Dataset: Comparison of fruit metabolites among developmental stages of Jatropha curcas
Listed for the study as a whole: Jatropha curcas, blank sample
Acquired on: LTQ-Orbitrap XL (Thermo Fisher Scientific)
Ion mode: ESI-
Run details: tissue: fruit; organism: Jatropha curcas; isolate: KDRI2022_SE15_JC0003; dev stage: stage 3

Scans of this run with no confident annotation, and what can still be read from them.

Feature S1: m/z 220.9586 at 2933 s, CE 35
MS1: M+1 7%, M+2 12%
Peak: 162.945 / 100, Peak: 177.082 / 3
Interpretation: Tentative composition C8H5Cl2O3-. What was isolated is the M+2 isotope of that ion.

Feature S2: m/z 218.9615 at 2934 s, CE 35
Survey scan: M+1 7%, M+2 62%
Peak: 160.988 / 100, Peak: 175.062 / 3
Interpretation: Tentative composition C8H5Cl2O3-. A better scan would help confirm this. Much of the strong signal is not assigned to this ion.

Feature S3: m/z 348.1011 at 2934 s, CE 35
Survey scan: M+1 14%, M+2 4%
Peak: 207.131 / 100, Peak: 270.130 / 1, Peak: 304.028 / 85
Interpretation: Tentative composition C16H18N3O4S-. A better scan would help confirm this. Much of the strong signal is not assigned to this ion.

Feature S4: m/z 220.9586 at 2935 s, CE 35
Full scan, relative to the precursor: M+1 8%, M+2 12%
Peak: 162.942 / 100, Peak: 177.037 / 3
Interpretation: Tentative composition C8H5Cl2O3-. What was isolated is the M+2 isotope of that ion.

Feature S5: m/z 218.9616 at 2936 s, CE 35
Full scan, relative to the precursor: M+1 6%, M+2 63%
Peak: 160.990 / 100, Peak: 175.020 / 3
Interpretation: Tentative composition C8H5Cl2O3-. A better scan would help confirm this. Much of the strong signal is not assigned to this ion.

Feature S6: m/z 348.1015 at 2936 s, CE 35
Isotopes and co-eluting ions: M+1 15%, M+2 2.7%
Peak: 207.114 / 100 <C11H15N2O2->, Peak: 270.079 / 1, Peak: 304.042 / 89 <C13H10N3O4S- loss of C3H8>
Interpretation: [M-H]- of C16H19N3O4S; a weak lead is Ampicillin, CC1(C)SC2C(NC(=O)C(N)c3ccccc3)C(=O)N2C1C(=O)O or something close to it. A better scan would help confirm this. Confidence 0.68.
Ranked candidates for C16H19N3O4S [M-H]-: Ampicillin, CC1(C)SC2C(NC(=O)C(N)c3ccccc3)C(=O)N2C1C(=O)O: 0.68 | Penicillin T, CC1(C)SC2C(NC(=O)Cc3ccc(N)cc3)C(=O)N2C1C(=O)O: 0.03 | other: 0.29

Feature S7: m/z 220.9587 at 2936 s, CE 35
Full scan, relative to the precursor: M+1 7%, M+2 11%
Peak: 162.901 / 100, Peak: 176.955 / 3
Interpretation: Tentative composition C8H5Cl2O3-. What was isolated is the M+2 isotope of that ion.

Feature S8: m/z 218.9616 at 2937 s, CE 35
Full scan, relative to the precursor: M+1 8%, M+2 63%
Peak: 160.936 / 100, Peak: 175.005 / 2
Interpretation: The ion is C8H5Cl2O3-. A better scan would help confirm this. Much of the strong signal is not assigned to this ion.

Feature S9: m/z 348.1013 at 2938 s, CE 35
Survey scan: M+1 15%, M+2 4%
Peak: 207.055 / 100 <C13H7N2O->, Peak: 270.176 / 2, Peak: 304.056 / 89
Interpretation: [M-H]- of C16H19N3O4S; a weak lead is Ampicillin, CC1(C)SC2C(NC(=O)C(N)c3ccccc3)C(=O)N2C1C(=O)O or something close to it. A better scan would help confirm this. Confidence 0.68.
Ranked candidates for C16H19N3O4S [M-H]-: Ampicillin, CC1(C)SC2C(NC(=O)C(N)c3ccccc3)C(=O)N2C1C(=O)O: 0.68 | Penicillin T, CC1(C)SC2C(NC(=O)Cc3ccc(N)cc3)C(=O)N2C1C(=O)O: 0.03 | other: 0.29

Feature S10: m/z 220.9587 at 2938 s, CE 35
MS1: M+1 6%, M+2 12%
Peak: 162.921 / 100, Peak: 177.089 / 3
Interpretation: Tentative composition C8H5Cl2O3-. What was isolated is the M+2 isotope of that ion.

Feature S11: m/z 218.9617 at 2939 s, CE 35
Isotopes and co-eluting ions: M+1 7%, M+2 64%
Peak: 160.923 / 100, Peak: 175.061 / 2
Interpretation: Tentative composition C8H5Cl2O3-. A better scan would help confirm this. Much of the strong signal is not assigned to this ion.

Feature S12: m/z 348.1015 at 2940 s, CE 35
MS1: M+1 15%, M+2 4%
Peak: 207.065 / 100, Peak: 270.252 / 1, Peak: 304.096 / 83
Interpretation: [M-H]- of C16H19N3O4S; a weak lead is Ampicillin, CC1(C)SC2C(NC(=O)C(N)c3ccccc3)C(=O)N2C1C(=O)O or something close to it. A better scan would help confirm this. Confidence 0.56.
Ranked candidates for C16H19N3O4S [M-H]-: Ampicillin, CC1(C)SC2C(NC(=O)C(N)c3ccccc3)C(=O)N2C1C(=O)O: 0.56 | CC1(C)SC2CN(NC(=O)Cc3ccccc3)C(=O)N2C1C(=O)O: 0.06 | Penicillin T, CC1(C)SC2C(NC(=O)Cc3ccc(N)cc3)C(=O)N2C1C(=O)O: 0.06 | cephradine, CC1=C(C(=O)O)N2C(=O)C(NC(=O)C(N)C3=CCC=CC3)C2SC1: 0.04 | other: 0.28

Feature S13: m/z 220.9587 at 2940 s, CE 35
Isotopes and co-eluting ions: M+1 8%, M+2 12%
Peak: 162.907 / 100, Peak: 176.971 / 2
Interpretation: Tentative composition C8H5Cl2O3-. What was isolated is the M+2 isotope of that ion.

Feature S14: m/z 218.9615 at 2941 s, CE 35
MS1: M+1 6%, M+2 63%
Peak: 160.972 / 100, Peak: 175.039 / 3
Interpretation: Tentative composition C8H5Cl2O3-. Much of the strong signal is not assigned to this ion.

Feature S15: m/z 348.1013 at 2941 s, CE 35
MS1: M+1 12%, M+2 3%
Peak: 207.085 / 100 <C12H15OS->, Peak: 270.198 / 2, Peak: 304.051 / 86
Interpretation: [M-H]- of C16H19N3O4S; a weak lead is Ampicillin, CC1(C)SC2C(NC(=O)C(N)c3ccccc3)C(=O)N2C1C(=O)O or something close to it. A better scan would help confirm this. Confidence 0.68.
Ranked candidates for C16H19N3O4S [M-H]-: Ampicillin, CC1(C)SC2C(NC(=O)C(N)c3ccccc3)C(=O)N2C1C(=O)O: 0.68 | Penicillin T, CC1(C)SC2C(NC(=O)Cc3ccc(N)cc3)C(=O)N2C1C(=O)O: 0.03 | other: 0.29

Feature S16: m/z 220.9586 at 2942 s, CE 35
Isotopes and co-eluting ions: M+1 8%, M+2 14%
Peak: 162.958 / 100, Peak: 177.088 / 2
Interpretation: The ion is C8H5Cl2O3-. What was isolated is the M+2 isotope of that ion.

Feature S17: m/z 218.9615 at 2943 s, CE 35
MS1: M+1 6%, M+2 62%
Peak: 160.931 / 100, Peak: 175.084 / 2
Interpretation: Tentative composition C8H5Cl2O3-. Much of the strong signal is not assigned to this ion.

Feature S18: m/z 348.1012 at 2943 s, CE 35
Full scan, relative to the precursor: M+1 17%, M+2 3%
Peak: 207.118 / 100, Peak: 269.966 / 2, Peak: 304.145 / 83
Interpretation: Tentative composition C16H18N3O4S-. A better scan would help confirm this. Much of the strong signal is not assigned to this ion.

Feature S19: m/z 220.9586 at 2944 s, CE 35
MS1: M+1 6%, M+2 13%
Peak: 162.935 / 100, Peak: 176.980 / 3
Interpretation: [M-H]- of C8H6Cl2O3; best candidate, uncertain: 2,4-Dichlorophenoxyacetic acid, O=C(O)COc1ccc(Cl)cc1Cl. Class: Benzene and substituted derivatives. What was isolated is the M+2 isotope of that ion. Confidence 0.66.

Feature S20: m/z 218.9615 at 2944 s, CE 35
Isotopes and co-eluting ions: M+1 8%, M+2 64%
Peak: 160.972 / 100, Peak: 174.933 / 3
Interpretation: The ion is C8H5Cl2O3-. A better scan would help confirm this. Much of the strong signal is not assigned to this ion.

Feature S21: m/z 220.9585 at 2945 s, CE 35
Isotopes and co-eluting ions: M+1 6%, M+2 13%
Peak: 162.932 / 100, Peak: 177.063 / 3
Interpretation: The ion is C8H5Cl2O3-. What was isolated is the M+2 isotope of that ion.

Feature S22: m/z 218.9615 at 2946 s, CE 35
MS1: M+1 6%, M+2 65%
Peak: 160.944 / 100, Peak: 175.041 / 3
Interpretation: Tentative composition C8H5Cl2O3-. A better scan would help confirm this. Much of the strong signal is not assigned to this ion.
